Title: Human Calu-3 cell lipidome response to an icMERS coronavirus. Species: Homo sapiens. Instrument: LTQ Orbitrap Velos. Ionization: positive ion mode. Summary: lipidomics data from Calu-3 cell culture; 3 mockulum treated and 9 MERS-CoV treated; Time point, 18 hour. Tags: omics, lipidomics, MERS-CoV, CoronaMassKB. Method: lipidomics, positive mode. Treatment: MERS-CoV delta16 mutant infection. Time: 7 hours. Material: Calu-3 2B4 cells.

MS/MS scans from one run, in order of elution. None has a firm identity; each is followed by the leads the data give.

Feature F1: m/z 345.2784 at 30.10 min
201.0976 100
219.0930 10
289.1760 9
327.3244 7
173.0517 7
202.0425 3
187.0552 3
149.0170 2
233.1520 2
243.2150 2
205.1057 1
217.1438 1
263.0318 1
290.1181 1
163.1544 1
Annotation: Ion formula C23H37O2+; adduct and structure open. This scan alone may not settle the call. Much of the strong signal is not assigned to this ion.

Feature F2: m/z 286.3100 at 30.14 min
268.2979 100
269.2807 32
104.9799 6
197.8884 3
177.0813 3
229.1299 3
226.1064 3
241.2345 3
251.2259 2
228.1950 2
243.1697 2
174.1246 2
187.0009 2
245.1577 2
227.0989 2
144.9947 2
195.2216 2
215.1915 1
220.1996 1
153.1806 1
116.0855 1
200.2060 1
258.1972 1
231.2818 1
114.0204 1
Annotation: Ion formula probably C18H40NO+.

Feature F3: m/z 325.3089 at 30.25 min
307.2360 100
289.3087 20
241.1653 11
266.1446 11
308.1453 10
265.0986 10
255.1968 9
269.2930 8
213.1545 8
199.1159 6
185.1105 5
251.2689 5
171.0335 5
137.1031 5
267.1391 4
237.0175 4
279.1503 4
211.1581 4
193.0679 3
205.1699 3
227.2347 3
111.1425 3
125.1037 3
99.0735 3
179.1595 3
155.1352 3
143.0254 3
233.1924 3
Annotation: Ion formula probably C21H41O2+. This scan alone may not settle the call. Much of the strong signal is not assigned to this ion.

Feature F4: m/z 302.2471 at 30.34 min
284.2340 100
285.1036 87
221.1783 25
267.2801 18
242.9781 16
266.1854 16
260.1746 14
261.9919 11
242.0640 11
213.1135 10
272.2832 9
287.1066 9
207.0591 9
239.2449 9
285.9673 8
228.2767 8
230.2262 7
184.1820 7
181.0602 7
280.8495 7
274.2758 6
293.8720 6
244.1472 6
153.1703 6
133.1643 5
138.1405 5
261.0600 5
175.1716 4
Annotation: Ion formula probably C20H32NO+. Much of the strong signal is not assigned to this ion.

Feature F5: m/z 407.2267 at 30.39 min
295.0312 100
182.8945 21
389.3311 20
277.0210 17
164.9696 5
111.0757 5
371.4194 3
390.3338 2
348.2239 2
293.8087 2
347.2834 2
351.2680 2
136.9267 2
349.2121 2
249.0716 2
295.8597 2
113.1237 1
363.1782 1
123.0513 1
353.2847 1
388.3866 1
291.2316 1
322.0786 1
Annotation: Ion formula C20H39O4S2+; adduct and structure open. This scan alone may not settle the call. Much of the strong signal is not assigned to this ion.

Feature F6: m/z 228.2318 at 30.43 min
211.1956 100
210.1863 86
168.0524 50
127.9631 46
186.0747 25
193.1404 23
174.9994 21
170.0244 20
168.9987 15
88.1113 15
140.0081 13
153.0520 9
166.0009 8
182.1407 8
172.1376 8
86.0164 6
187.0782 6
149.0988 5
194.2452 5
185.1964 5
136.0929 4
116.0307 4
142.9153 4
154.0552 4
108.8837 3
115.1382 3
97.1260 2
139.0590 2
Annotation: Ion formula probably C14H30NO+. This scan alone may not settle the call. Much of the strong signal is not assigned to this ion.

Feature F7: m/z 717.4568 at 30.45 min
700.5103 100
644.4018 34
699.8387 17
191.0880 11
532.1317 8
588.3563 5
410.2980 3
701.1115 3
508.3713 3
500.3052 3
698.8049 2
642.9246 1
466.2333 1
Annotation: Ion formula probably C42H61N4O6+. This scan alone may not settle the call. Much of the strong signal is not assigned to this ion.

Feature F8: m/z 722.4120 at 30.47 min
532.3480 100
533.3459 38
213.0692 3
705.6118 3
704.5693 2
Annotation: [M+Na]+ of C42H57N3O6; best candidate, uncertain: Antioxidant TH-1790, Cc1cc(C(C)(C)C)c(O)c(C)c1Cn1c(=O)n(Cc2c(C)cc(C(C)(C)C)c(O)c2C)c(=O)n(Cc2c(C)cc(C(C)(C)C)c(O)c2C)c1=O. Likely class: Benzene and substituted derivatives. This scan alone may not settle the call. (p = 0.53).
Chance of each structure for C42H57N3O6 [M+Na]+: Antioxidant TH-1790, Cc1cc(C(C)(C)C)c(O)c(C)c1Cn1c(=O)n(Cc2c(C)cc(C(C)(C)C)c(O)c2C)c(=O)n(Cc2c(C)cc(C(C)(C)C)c(O)c2C)c1=O: 0.53 | CCc1cc(Cn2c(=O)n(Cc3cc(CC)c(O)c(C(C)(C)C)c3)c(=O)n(Cc3cc(CC)c(O)c(C(C)(C)C)c3)c2=O)cc(C(C)(C)C)c1O: 0.03 | CC(C)c1cc(Cn2c(=O)n(Cc3cc(C(C)C)c(O)c(C(C)C)c3)c(=O)n(Cc3cc(C(C)C)c(O)c(C(C)C)c3)c2=O)cc(C(C)C)c1O: 0.03 | none of these: 0.41

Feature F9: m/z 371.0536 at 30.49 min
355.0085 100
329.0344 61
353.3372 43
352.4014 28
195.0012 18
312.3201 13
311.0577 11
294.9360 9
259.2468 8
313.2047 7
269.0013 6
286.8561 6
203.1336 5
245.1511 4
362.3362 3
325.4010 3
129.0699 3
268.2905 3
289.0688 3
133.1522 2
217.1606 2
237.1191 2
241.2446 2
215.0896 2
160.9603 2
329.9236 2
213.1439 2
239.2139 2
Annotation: Likely metal adduct ion. This scan alone may not settle the call. (p = 0.76)

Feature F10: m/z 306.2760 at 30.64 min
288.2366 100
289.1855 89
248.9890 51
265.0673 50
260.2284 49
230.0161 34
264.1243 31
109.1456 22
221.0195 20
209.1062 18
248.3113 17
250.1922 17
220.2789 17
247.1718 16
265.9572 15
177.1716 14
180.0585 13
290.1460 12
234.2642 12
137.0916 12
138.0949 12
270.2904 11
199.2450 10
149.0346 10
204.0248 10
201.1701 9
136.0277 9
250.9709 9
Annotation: Ion formula probably C18H37NNaO+. This ion alone may not settle the call. Much of the strong signal is not assigned to this ion.

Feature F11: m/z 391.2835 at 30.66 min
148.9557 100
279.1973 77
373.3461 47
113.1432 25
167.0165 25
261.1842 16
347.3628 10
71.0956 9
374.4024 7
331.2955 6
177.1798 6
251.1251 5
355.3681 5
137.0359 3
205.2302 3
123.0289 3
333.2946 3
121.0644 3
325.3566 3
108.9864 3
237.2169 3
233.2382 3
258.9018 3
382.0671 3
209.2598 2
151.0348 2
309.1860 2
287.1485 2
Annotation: Ion formula probably C24H39O4+. Much of the strong signal is not assigned to this ion.

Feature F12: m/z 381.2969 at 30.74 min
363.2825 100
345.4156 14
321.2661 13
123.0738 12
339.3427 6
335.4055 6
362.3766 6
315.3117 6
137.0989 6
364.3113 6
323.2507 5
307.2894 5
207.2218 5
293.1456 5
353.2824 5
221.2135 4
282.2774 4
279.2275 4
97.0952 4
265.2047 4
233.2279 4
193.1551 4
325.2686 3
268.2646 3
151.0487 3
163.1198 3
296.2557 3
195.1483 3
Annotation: Ion formula probably C21H42NaO4+. This ion alone may not settle the call.

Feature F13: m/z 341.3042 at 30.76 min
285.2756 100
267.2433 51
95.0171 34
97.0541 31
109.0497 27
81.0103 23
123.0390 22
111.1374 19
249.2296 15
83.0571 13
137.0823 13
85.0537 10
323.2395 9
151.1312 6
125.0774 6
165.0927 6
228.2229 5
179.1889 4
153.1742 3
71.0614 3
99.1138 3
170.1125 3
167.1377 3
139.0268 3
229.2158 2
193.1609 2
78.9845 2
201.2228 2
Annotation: Ion formula probably C21H41O3+. This scan alone may not settle the call. Much of the strong signal is not assigned to this ion.

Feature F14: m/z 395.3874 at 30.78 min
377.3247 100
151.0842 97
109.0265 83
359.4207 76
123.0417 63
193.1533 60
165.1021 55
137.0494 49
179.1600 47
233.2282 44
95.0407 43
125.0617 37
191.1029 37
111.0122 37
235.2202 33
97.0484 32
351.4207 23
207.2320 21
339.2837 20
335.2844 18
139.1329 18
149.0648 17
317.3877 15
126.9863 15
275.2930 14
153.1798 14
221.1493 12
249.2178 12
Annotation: Ion formula C26H51O2+; adduct and structure open. This scan alone may not settle the call. Much of the strong signal is not assigned to this ion.

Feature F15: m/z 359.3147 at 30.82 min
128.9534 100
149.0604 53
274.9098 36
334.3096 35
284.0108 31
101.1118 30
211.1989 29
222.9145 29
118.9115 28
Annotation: Ion formula probably C21H43O4+. This scan alone may not settle the call.
